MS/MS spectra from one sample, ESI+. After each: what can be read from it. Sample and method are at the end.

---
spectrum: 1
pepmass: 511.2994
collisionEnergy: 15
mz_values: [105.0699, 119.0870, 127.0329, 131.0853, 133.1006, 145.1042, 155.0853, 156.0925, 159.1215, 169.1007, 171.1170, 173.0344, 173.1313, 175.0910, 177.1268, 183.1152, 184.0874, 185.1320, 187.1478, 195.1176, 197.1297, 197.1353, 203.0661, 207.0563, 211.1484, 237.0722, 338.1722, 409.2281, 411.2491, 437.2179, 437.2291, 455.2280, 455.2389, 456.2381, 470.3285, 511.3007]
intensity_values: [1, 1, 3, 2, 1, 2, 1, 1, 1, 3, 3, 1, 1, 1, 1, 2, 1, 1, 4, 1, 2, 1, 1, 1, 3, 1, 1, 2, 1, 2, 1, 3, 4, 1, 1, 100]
Mass differences fit C4H8 to 455.2389. Small ions: 171.1170 C13H15+, 169.1007 C13H13+, 155.0853 C12H11+, 131.0853 C10H11+, 105.0699 C8H9+. Retention time: 11.1 min.

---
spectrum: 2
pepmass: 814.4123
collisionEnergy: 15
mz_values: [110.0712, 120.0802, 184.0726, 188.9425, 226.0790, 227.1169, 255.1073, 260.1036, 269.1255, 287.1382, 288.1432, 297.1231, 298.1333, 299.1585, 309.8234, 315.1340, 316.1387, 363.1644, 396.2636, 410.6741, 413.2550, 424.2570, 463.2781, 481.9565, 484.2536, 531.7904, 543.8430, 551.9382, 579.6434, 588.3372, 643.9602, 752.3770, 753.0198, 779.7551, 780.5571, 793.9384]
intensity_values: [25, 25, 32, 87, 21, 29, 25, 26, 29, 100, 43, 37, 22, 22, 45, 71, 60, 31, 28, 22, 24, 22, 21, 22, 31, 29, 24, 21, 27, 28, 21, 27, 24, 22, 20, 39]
Small ions: 120.0802 C8H10N+, 110.0712 C5H8N3+. The spectrum may be mixed. Retention time: 10.8 min.

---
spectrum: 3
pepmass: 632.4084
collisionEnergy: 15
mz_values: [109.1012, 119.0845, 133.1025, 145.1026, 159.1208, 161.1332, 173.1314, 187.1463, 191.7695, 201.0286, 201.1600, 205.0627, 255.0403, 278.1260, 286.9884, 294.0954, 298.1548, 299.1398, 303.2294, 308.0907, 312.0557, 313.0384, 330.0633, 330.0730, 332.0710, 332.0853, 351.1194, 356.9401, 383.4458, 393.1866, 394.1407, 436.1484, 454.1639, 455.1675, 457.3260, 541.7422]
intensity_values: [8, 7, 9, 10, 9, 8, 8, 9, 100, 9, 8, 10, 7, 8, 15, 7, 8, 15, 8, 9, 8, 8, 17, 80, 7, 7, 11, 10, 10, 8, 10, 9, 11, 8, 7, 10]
Small ions: 161.1332 C12H17+, 109.1012 C8H13+. The spectrum may be mixed. Retention time: 11.3 min.

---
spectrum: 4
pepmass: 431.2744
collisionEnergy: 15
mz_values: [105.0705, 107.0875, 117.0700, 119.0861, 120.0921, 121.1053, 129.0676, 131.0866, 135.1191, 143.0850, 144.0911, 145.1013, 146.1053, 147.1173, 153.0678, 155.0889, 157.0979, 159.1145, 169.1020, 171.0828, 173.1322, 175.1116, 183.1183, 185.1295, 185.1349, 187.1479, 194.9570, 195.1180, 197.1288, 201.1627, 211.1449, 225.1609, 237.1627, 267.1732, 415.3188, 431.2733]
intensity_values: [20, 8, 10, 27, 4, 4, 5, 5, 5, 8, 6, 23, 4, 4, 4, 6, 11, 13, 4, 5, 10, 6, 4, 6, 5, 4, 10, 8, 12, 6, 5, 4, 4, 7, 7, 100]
Small ions: 173.1322 C13H17+, 169.1020 C13H13+, 147.1173 C11H15+, 145.1013 C11H13+, 143.0850 C11H11+, 119.0861 C9H11+, 117.0700 C9H9+, 105.0705 C8H9+. Retention time: 11.1 min.

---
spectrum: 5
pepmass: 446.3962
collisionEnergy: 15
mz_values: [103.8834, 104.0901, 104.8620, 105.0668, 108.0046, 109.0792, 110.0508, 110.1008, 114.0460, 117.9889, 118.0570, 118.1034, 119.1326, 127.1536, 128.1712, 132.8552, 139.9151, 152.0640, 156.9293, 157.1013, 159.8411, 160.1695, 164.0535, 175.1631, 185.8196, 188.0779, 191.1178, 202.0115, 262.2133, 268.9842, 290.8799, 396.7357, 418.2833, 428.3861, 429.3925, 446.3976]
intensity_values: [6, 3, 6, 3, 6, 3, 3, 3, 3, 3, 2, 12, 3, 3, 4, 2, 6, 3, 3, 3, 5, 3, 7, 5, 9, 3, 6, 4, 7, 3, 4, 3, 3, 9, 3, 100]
Best ion formula, uncertain: C29H52NO2+. A better scan would help confirm this. Retention time: 11.0 min.

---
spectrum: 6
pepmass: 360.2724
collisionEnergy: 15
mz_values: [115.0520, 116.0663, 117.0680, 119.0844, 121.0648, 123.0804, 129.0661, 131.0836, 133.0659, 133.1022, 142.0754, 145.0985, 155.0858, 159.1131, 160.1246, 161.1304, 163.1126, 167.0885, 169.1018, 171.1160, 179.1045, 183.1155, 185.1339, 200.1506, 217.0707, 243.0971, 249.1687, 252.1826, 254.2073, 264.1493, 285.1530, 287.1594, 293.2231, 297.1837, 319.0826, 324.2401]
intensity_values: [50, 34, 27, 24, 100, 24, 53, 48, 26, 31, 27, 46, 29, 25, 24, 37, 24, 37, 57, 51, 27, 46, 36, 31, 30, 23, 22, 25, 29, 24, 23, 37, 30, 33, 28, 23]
Best ion formula, uncertain: C19H38NO5+. This spectrum alone may not be enough to confirm it. Much of the strong signal is not assigned to this ion. Retention time: 11.2 min.

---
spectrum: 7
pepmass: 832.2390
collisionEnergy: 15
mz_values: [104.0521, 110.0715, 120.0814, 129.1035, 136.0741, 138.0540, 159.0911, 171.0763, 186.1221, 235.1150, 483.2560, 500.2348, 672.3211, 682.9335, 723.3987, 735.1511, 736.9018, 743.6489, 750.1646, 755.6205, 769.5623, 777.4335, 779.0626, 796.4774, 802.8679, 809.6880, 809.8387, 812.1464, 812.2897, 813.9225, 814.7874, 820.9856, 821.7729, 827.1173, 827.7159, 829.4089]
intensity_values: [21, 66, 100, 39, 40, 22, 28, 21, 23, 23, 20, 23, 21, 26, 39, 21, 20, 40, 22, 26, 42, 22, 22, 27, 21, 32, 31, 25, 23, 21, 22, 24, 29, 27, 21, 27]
Reads as siloxane background ion. A better scan would help confirm this. The spectrum may be mixed. Retention time: 11.1 min.

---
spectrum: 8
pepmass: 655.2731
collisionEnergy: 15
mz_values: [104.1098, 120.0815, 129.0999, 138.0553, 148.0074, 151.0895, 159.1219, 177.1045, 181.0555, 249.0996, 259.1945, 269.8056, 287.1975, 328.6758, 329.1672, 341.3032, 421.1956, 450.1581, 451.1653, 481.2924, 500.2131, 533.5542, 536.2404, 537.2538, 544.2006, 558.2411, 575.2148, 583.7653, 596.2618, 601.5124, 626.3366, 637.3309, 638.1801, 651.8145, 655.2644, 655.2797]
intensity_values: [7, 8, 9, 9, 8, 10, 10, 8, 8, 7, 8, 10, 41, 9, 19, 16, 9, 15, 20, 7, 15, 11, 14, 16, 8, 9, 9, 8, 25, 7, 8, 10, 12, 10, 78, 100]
Small ions: 138.0553 C7H8NO2+, 120.0815 C8H10N+. The spectrum may be mixed. Retention time: 11.0 min.

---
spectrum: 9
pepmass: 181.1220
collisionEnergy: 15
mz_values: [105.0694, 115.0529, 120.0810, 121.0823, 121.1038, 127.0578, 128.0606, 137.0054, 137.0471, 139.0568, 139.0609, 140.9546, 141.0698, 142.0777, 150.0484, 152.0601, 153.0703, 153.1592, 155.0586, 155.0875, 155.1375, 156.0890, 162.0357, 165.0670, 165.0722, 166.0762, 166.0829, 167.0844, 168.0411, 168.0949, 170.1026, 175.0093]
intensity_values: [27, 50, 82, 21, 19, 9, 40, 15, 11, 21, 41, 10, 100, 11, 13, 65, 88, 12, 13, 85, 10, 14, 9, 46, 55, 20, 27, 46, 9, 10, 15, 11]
Small ions: 120.0810 C8H10N+, 105.0694 C8H9+. Retention time: 11.3 min.

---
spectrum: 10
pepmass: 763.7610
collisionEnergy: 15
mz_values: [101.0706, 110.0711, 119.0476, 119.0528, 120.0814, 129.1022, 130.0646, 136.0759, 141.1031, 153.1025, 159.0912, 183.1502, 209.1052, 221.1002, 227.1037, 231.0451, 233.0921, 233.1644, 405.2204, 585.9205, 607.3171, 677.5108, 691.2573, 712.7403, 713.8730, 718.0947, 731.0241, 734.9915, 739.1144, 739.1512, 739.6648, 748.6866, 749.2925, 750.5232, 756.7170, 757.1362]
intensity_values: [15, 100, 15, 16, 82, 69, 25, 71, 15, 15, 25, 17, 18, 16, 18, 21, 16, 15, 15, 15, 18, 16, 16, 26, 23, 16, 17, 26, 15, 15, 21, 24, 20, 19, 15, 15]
Small ions: 159.0912 C10H11N2+, 153.1025 C8H13N2O+, 141.1031 C7H13N2O+, 136.0759 C8H10NO+, 130.0646 C9H8N+, 120.0814 C8H10N+, 110.0711 C5H8N3+, 101.0706 C4H9N2O+. The spectrum may be mixed. Retention time: 10.8 min.

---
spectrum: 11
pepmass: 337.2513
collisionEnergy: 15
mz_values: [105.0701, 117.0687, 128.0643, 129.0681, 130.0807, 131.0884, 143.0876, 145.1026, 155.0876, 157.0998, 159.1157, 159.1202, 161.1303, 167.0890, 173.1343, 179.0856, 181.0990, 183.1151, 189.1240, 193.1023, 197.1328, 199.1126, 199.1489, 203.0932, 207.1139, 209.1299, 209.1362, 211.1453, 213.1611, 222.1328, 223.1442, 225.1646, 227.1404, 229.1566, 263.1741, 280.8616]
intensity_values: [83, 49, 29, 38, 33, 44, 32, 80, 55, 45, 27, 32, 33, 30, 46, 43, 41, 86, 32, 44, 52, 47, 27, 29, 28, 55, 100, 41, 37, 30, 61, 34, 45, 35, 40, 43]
Best ion formula, uncertain: C24H33O+. A better scan would help confirm this. Much of the strong signal is not assigned to this ion. Retention time: 11.3 min.

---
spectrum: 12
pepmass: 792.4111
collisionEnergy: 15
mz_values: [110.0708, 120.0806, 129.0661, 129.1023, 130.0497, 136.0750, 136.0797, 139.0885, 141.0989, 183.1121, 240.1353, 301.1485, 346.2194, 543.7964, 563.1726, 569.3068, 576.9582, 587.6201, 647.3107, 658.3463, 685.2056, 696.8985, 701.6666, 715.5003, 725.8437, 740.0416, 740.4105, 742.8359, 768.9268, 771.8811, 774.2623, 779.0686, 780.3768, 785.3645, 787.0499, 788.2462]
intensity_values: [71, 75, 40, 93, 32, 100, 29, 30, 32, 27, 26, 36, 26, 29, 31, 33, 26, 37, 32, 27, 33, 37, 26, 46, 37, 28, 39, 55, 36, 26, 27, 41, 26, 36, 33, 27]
Small ions: 130.0497 C5H8NO3+, 129.0661 C5H9N2O2+, 120.0806 C8H10N+, 110.0708 C5H8N3+. The spectrum may be mixed. Retention time: 11.1 min.

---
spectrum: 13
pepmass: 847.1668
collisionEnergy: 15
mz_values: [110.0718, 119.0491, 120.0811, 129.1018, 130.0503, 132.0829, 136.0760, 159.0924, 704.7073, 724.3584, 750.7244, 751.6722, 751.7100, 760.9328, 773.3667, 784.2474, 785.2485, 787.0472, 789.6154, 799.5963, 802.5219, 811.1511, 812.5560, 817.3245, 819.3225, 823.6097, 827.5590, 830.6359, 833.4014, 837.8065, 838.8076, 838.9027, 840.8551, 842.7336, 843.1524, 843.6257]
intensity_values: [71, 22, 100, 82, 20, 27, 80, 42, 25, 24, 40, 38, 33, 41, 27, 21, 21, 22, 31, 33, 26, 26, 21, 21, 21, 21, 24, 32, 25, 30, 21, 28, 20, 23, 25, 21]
Small ions: 159.0924 C10H11N2+, 136.0760 C8H10NO+, 130.0503 C5H8NO3+, 120.0811 C8H10N+. The spectrum may be mixed. Retention time: 10.8 min.

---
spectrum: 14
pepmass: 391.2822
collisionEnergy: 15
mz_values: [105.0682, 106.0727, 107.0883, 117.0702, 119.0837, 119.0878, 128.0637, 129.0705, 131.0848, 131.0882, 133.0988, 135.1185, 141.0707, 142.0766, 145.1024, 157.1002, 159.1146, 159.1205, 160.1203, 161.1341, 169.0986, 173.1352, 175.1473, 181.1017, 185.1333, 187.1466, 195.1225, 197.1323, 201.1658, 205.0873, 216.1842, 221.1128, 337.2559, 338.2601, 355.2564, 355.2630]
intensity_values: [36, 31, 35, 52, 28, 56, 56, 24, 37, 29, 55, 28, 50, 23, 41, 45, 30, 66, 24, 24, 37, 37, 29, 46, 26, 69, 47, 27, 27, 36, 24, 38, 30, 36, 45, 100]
Best ion formula, uncertain: C24H39O4+. A better scan would help confirm this. Retention time: 11.3 min.

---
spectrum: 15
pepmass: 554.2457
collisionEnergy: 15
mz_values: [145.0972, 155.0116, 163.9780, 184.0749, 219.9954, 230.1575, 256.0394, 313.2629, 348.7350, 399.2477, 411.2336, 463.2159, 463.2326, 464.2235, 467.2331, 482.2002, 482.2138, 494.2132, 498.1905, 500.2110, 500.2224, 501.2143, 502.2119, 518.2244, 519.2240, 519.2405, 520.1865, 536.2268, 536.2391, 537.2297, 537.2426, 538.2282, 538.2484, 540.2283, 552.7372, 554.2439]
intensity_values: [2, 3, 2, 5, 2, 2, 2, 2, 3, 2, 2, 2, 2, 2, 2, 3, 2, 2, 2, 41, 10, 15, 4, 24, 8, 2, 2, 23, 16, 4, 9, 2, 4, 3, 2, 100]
Mass differences fit H2O to 536.2391. Small ions: 145.0972 C6H13N2O2+. Retention time: 11.0 min.

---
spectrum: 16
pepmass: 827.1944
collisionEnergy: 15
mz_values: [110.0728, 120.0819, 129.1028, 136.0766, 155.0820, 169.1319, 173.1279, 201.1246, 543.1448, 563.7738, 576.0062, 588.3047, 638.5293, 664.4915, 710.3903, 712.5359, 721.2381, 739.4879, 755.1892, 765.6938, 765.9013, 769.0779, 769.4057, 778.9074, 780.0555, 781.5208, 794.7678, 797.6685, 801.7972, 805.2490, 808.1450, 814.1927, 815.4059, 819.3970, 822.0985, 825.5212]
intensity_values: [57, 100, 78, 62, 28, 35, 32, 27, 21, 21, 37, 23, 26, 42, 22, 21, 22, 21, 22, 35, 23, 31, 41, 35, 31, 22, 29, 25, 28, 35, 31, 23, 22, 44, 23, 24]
Small ions: 155.0820 C7H11N2O2+, 136.0766 C8H10NO+, 129.1028 C6H13N2O+. The spectrum may be mixed. Retention time: 11.1 min.

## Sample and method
Acquired on: Waters SYNAPT G2-S
